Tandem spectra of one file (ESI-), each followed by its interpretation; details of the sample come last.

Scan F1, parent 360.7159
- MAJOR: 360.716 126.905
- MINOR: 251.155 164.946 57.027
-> Likely inorganic or metal-containing ion. Retention time: 10.7 min. Energy setting: 37.

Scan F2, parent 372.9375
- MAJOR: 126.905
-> Likely inorganic or metal-containing ion. Retention time: 10.8 min. Energy setting: 37.

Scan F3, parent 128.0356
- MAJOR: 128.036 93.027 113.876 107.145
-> Composition C5H6NO3-; not identified further. Retention time: 10.8 min. Energy setting: 37.

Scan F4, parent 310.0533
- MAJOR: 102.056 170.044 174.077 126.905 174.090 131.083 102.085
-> Formula candidates: C8H12N3O10- 0.17. Retention time: 10.8 min. Energy setting: 37.

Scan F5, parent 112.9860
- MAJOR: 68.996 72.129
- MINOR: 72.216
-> Neutral losses: CO2 to 68.996. Tentatively Trifluoroacetic acid, O=C(O)C(F)(F)F (C2HF3O2, [M-H]-). Likely class: Carboxylic acids and derivatives. Retention time: 10.8 min. Energy setting: 37.
Possible structures for C2HF3O2 [M-H]- (probability): Trifluoroacetic acid, O=C(O)C(F)(F)F (0.60); 2,2-difluoro-2-hydroxyacetyl fluoride, O=C(F)C(O)(F)F (0.12); 3,3,4-trifluorodioxetane, FC1OOC1(F)F (0.04); other (0.24)

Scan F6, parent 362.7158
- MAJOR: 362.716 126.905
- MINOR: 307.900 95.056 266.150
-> Likely inorganic or metal-containing ion. Retention time: 10.8 min. Energy setting: 37.

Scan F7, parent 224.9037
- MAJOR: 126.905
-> Likely inorganic or metal-containing ion. Retention time: 10.8 min. Energy setting: 37.

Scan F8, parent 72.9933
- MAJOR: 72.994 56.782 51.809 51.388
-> Composition C2HO3-; not identified further. Possibly formed in the source. Retention time: 10.8 min. Energy setting: 37.

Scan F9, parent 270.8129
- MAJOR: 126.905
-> Likely inorganic or metal-containing ion. Retention time: 10.8 min. Energy setting: 37.

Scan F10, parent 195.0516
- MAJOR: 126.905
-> Ion formula probably C6H11O7-. A better scan would help confirm this. Much of the strong signal is not assigned to this ion. The spectrum may be mixed. Retention time: 10.8 min. Energy setting: 37.

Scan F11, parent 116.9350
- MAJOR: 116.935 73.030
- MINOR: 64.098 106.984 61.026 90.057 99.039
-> Unknown. Retention time: 10.8 min. Energy setting: 37.

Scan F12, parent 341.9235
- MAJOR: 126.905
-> Likely inorganic or metal-containing ion. Retention time: 10.9 min. Energy setting: 37.

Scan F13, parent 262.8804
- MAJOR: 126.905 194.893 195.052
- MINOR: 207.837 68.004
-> Likely inorganic or metal-containing ion. Retention time: 10.9 min. Energy setting: 37.

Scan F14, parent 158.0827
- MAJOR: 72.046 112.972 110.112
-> Ion C7H12NO3-, likely [M-H]- of C7H13NO3; structure open. Retention time: 10.9 min. Energy setting: 37.

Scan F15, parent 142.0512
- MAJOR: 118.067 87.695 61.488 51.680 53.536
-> Ion formula probably C6H8NO3-. This ion alone may not settle the call. Much of the strong signal is not assigned to this ion. Retention time: 10.9 min. Energy setting: 37.

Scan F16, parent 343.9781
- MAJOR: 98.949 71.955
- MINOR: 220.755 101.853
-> Likely inorganic or metal-containing ion. Retention time: 11.0 min. Energy setting: 37.

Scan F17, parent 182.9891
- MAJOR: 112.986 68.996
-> Composition C3HF6O2-; not identified further. Retention time: 11.1 min. Energy setting: 37.

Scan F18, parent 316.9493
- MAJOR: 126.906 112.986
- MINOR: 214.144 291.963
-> Likely inorganic or metal-containing ion. The spectrum may be mixed. Retention time: 11.2 min. Energy setting: 37.

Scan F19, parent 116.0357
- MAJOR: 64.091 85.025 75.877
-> Ion C4H6NO3-, likely [M-H]- of C4H7NO3; structure open. Much of the strong signal is not assigned to this ion. Retention time: 11.2 min. Energy setting: 37.

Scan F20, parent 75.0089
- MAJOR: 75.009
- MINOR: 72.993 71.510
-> Composition C2H3O3-; not identified further. Possibly formed in the source. Retention time: 11.2 min. Energy setting: 37.

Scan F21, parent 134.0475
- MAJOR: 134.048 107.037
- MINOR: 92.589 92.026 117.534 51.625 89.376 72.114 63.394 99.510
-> Neutral losses: HCN to 107.037. Composition C5H4N5-; not identified further. Retention time: 11.2 min. Energy setting: 37.

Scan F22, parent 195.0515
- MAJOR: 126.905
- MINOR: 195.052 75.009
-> Composition C6H11O7-; not identified further. Much of the strong signal is not assigned to this ion. The spectrum may be mixed. Retention time: 11.3 min. Energy setting: 37.

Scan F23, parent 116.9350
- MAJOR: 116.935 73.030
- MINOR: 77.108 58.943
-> Ion formula probably C3H2Br-. Retention time: 11.3 min. Energy setting: 37.

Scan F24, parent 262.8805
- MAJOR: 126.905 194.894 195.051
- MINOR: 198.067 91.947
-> Likely inorganic or metal-containing ion. Retention time: 11.3 min. Energy setting: 37.

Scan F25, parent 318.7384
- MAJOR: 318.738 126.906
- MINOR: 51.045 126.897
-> Likely inorganic or metal-containing ion. A better scan would help confirm this. Retention time: 11.3 min. Energy setting: 37.

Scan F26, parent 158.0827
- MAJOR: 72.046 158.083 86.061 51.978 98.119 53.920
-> Ion C7H12NO3-, likely [M-H]- of C7H13NO3; structure open. Retention time: 11.3 min. Energy setting: 37.

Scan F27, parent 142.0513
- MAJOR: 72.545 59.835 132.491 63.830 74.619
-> Composition C6H8NO3-; not identified further. A better scan would help confirm this. Much of the strong signal is not assigned to this ion. Retention time: 11.4 min. Energy setting: 37.

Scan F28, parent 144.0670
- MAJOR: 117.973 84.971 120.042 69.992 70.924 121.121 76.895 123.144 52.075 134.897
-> Ion formula probably C6H10NO3-. Much of the strong signal is not assigned to this ion. Retention time: 11.4 min. Energy setting: 37.

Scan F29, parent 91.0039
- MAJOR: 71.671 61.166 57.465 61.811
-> Ion formula probably C2H3O4-. A better scan would help confirm this. Much of the strong signal is not assigned to this ion. Retention time: 11.4 min. Energy setting: 37.

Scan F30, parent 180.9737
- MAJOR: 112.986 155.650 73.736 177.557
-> Likely Trifluoroacetic acid, O=C(O)C(F)(F)F (C2HF3O2, [M-H+HCOONa]-). This ion alone may not settle the call. Retention time: 11.4 min. Energy setting: 37.

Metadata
Sample origin: Mus musculus
Acquired on: Thermo Q Exactive Plus Orbitrap
This injection: genotype: wild type; time: 60 min after glutamine; material: primary hepatocytes; treatment: 5 mM glutamine resupply after glutamine-free medium; chromatography: Other; HILICpak VT50 2D column (150 mm x 2.0 mm, 5 µm particle size, Shodex, Japan)
Project: GLS2KO vs WT mouse hepatocytes
